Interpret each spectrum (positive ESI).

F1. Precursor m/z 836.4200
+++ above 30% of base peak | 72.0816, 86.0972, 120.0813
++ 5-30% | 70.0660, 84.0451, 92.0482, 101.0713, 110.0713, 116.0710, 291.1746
By mass alone: 120.0813 C8H10N+, 116.0710 C5H10NO2+, 110.0713 C5H8N3+, 101.0713 C4H9N2O+, 86.0972 C5H12N+, 84.0451 C4H6NO+, 72.0816 C4H10N+, 70.0660 C4H8N+. Retention time: 8.0 min.

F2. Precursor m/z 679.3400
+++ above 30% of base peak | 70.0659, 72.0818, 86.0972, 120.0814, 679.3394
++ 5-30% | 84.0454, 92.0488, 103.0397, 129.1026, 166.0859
By mass alone: 120.0814 C8H10N+, 103.0397 C4H7O3+, 86.0972 C5H12N+, 84.0454 C4H6NO+, 72.0818 C4H10N+, 70.0659 C4H8N+. Retention time: 8.1 min.

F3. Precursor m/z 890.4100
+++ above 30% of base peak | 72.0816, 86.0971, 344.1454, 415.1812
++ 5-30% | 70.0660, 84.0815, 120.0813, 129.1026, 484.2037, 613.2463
By mass alone: 120.0813 C8H10N+, 86.0971 C5H12N+, 84.0815 C5H10N+, 72.0816 C4H10N+, 70.0660 C4H8N+. Retention time: 8.1 min.

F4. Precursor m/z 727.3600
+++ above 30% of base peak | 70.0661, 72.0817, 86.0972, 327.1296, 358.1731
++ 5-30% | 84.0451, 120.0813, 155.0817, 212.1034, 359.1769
By mass alone: 120.0813 C8H10N+, 86.0972 C5H12N+, 84.0451 C4H6NO+, 72.0817 C4H10N+, 70.0661 C4H8N+. Retention time: 8.1 min.

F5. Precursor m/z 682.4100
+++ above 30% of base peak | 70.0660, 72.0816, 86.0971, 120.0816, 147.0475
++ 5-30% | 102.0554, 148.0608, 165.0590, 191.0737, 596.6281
By mass alone: 120.0816 C8H10N+, 102.0554 C4H8NO2+, 86.0971 C5H12N+, 72.0816 C4H10N+, 70.0660 C4H8N+. Retention time: 8.1 min.

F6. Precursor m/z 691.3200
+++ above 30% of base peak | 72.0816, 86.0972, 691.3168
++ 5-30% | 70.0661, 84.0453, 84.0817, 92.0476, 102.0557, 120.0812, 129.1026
By mass alone: 120.0812 C8H10N+, 102.0557 C4H8NO2+, 86.0972 C5H12N+, 84.0817 C5H10N+, 84.0453 C4H6NO+, 72.0816 C4H10N+, 70.0661 C4H8N+. Retention time: 8.1 min.

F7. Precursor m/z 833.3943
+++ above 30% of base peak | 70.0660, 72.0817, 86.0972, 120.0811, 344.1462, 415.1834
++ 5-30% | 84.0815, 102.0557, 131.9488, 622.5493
By mass alone: 120.0811 C8H10N+, 102.0557 C4H8NO2+, 86.0972 C5H12N+, 84.0815 C5H10N+, 72.0817 C4H10N+, 70.0660 C4H8N+. Retention time: 8.1 min.

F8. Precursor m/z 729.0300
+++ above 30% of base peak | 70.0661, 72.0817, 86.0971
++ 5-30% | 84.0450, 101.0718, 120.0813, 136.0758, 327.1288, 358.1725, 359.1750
By mass alone: 120.0813 C8H10N+, 101.0718 C4H9N2O+, 86.0971 C5H12N+, 84.0450 C4H6NO+, 72.0817 C4H10N+, 70.0661 C4H8N+. Retention time: 8.1 min.

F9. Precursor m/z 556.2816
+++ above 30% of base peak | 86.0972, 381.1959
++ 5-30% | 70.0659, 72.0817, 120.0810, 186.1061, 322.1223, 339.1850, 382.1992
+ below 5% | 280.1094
By mass alone: 120.0810 C8H10N+, 86.0972 C5H12N+, 72.0817 C4H10N+, 70.0659 C4H8N+. Retention time: 8.1 min.

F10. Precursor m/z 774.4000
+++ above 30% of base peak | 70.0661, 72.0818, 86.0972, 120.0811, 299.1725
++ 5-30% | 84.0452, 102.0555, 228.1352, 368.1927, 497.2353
By mass alone: 120.0811 C8H10N+, 102.0555 C4H8NO2+, 86.0972 C5H12N+, 84.0452 C4H6NO+, 72.0818 C4H10N+, 70.0661 C4H8N+. Retention time: 8.1 min.

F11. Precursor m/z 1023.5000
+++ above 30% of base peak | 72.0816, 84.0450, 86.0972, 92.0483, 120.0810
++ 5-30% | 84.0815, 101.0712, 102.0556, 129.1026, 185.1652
By mass alone: 120.0810 C8H10N+, 102.0556 C4H8NO2+, 101.0712 C4H9N2O+, 86.0972 C5H12N+, 84.0815 C5H10N+, 84.0450 C4H6NO+, 72.0816 C4H10N+. Retention time: 8.1 min.

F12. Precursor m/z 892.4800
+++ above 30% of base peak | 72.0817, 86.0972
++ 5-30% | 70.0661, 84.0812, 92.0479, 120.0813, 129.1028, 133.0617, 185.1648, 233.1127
By mass alone: 120.0813 C8H10N+, 86.0972 C5H12N+, 84.0812 C5H10N+, 72.0817 C4H10N+, 70.0661 C4H8N+. Retention time: 8.2 min.

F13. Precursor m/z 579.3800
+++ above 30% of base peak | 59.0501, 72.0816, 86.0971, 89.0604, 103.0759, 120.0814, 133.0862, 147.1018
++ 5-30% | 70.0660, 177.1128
Ion formula probably C25H56NO13+. The selected precursor is its M+1 isotope peak. Retention time: 8.2 min.

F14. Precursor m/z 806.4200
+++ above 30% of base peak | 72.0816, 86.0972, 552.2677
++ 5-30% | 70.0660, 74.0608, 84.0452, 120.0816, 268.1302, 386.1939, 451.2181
By mass alone: 120.0816 C8H10N+, 86.0972 C5H12N+, 84.0452 C4H6NO+, 74.0608 C3H8NO+, 72.0816 C4H10N+, 70.0660 C4H8N+. Retention time: 8.2 min.

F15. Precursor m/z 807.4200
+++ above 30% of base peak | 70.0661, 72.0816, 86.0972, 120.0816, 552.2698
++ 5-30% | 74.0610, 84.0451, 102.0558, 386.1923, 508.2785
By mass alone: 120.0816 C8H10N+, 102.0558 C4H8NO2+, 86.0972 C5H12N+, 84.0451 C4H6NO+, 74.0610 C3H8NO+, 72.0816 C4H10N+, 70.0661 C4H8N+. Retention time: 8.2 min.

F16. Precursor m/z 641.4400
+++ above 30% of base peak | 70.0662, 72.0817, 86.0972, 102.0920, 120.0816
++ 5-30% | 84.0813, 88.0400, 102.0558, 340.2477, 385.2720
By mass alone: 120.0816 C8H10N+, 102.0558 C4H8NO2+, 88.0400 C3H6NO2+, 86.0972 C5H12N+, 84.0813 C5H10N+, 72.0817 C4H10N+, 70.0662 C4H8N+. Retention time: 8.2 min.

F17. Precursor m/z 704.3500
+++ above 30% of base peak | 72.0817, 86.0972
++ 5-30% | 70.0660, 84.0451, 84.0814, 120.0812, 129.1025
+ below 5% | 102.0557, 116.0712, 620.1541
By mass alone: 120.0812 C8H10N+, 86.0972 C5H12N+, 84.0814 C5H10N+, 84.0451 C4H6NO+, 72.0817 C4H10N+, 70.0660 C4H8N+. Retention time: 8.2 min.

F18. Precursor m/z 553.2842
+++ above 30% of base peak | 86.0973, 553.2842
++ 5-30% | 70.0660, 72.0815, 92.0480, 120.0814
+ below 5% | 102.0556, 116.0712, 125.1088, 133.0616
By mass alone: 125.1088 C7H13N2+, 120.0814 C8H10N+, 116.0712 C5H10NO2+, 102.0556 C4H8NO2+, 86.0973 C5H12N+, 72.0815 C4H10N+, 70.0660 C4H8N+. Retention time: 8.2 min.

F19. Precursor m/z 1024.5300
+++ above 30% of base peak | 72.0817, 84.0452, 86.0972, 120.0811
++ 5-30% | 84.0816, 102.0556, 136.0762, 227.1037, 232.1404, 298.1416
By mass alone: 120.0811 C8H10N+, 102.0556 C4H8NO2+, 86.0972 C5H12N+, 84.0816 C5H10N+, 84.0452 C4H6NO+, 72.0817 C4H10N+. Retention time: 8.2 min.

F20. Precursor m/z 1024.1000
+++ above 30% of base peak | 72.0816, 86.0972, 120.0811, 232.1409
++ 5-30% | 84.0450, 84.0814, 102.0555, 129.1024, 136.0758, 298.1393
By mass alone: 120.0811 C8H10N+, 102.0555 C4H8NO2+, 86.0972 C5H12N+, 84.0814 C5H10N+, 84.0450 C4H6NO+, 72.0816 C4H10N+. Retention time: 8.2 min.

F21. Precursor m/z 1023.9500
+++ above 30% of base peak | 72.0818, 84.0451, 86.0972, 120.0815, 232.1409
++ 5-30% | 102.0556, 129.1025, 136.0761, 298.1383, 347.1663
By mass alone: 120.0815 C8H10N+, 102.0556 C4H8NO2+, 86.0972 C5H12N+, 84.0451 C4H6NO+, 72.0818 C4H10N+. Retention time: 8.2 min.

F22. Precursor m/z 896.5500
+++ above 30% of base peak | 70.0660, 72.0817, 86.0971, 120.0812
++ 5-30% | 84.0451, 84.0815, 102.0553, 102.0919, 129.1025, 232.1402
By mass alone: 120.0812 C8H10N+, 102.0553 C4H8NO2+, 86.0971 C5H12N+, 84.0815 C5H10N+, 84.0451 C4H6NO+, 72.0817 C4H10N+, 70.0660 C4H8N+. Retention time: 8.2 min.

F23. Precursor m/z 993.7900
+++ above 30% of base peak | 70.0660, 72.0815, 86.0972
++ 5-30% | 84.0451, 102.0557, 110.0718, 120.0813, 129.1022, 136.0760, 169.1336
By mass alone: 120.0813 C8H10N+, 102.0557 C4H8NO2+, 86.0972 C5H12N+, 84.0451 C4H6NO+, 72.0815 C4H10N+, 70.0660 C4H8N+. Retention time: 8.3 min.

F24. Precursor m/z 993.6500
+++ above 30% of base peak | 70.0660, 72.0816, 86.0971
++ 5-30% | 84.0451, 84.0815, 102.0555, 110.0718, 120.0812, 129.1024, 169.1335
By mass alone: 120.0812 C8H10N+, 102.0555 C4H8NO2+, 86.0971 C5H12N+, 84.0815 C5H10N+, 84.0451 C4H6NO+, 72.0816 C4H10N+, 70.0660 C4H8N+. Retention time: 8.3 min.

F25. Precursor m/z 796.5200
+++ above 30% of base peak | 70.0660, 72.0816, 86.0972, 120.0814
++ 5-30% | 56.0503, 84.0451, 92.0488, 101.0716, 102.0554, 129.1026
By mass alone: 120.0814 C8H10N+, 102.0554 C4H8NO2+, 101.0716 C4H9N2O+, 86.0972 C5H12N+, 84.0451 C4H6NO+, 72.0816 C4H10N+, 70.0660 C4H8N+, 56.0503 C3H6N+. Retention time: 8.3 min.

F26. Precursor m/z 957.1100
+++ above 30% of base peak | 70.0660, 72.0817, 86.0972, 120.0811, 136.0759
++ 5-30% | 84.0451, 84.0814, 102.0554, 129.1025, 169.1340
By mass alone: 120.0811 C8H10N+, 102.0554 C4H8NO2+, 86.0972 C5H12N+, 84.0814 C5H10N+, 84.0451 C4H6NO+, 72.0817 C4H10N+, 70.0660 C4H8N+. Retention time: 8.3 min.

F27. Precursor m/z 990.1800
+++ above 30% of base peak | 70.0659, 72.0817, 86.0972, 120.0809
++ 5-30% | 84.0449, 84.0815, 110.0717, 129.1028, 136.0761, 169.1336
By mass alone: 120.0809 C8H10N+, 86.0972 C5H12N+, 84.0815 C5H10N+, 84.0449 C4H6NO+, 72.0817 C4H10N+, 70.0659 C4H8N+. Retention time: 8.3 min.

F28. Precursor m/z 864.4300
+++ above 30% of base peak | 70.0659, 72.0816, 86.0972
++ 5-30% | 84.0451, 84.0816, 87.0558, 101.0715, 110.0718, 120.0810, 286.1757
By mass alone: 120.0810 C8H10N+, 101.0715 C4H9N2O+, 87.0558 C3H7N2O+, 86.0972 C5H12N+, 84.0816 C5H10N+, 84.0451 C4H6NO+, 72.0816 C4H10N+, 70.0659 C4H8N+. Retention time: 8.3 min.

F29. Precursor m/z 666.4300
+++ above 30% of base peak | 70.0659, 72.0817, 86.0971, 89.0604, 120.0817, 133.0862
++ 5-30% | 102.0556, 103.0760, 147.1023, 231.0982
Ion formula probably C29H64NO15+. Likely class: Organooxygen compounds. This scan alone may not settle the call. Retention time: 8.3 min.
Peaks: m/z 147.1023 C7H15O3+ | m/z 133.0862 C6H13O3+ | m/z 103.0760 C5H11O2+ | m/z 89.0604 C4H9O2+

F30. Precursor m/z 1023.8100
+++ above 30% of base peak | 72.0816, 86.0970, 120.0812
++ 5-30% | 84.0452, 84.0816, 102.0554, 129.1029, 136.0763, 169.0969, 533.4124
By mass alone: 120.0812 C8H10N+, 102.0554 C4H8NO2+, 86.0970 C5H12N+, 84.0816 C5H10N+, 84.0452 C4H6NO+, 72.0816 C4H10N+. Retention time: 8.3 min.

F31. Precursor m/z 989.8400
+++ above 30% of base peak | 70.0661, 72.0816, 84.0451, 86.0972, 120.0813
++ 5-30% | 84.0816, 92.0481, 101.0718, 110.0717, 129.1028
By mass alone: 120.0813 C8H10N+, 101.0718 C4H9N2O+, 86.0972 C5H12N+, 84.0816 C5H10N+, 84.0451 C4H6NO+, 72.0816 C4H10N+, 70.0661 C4H8N+. Retention time: 8.3 min.

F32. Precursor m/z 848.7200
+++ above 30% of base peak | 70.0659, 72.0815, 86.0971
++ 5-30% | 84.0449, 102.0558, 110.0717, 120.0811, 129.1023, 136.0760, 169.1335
By mass alone: 120.0811 C8H10N+, 102.0558 C4H8NO2+, 86.0971 C5H12N+, 84.0449 C4H6NO+, 72.0815 C4H10N+, 70.0659 C4H8N+. Retention time: 8.3 min.

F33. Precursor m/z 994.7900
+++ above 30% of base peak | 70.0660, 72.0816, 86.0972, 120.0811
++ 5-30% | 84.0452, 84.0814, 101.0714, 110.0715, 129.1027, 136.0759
By mass alone: 120.0811 C8H10N+, 101.0714 C4H9N2O+, 86.0972 C5H12N+, 84.0814 C5H10N+, 84.0452 C4H6NO+, 72.0816 C4H10N+, 70.0660 C4H8N+. Retention time: 8.4 min.

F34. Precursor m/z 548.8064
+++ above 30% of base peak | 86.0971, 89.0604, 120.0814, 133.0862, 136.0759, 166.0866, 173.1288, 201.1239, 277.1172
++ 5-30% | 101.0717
By mass alone: 120.0814 C8H10N+, 101.0717 C4H9N2O+, 89.0604 C4H9O2+, 86.0971 C5H12N+. Retention time: 8.4 min.

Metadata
Organism: Nostoc punctiforme
MS platform: Q Exactive
Preparation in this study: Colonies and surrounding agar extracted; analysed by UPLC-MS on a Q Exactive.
This injection: extract: colony and surrounding agar; genotype: pks2 knockout; strain: ATCC 29133 (PCC 73102)
Title: Nostoc punctiforme ATCC 29133
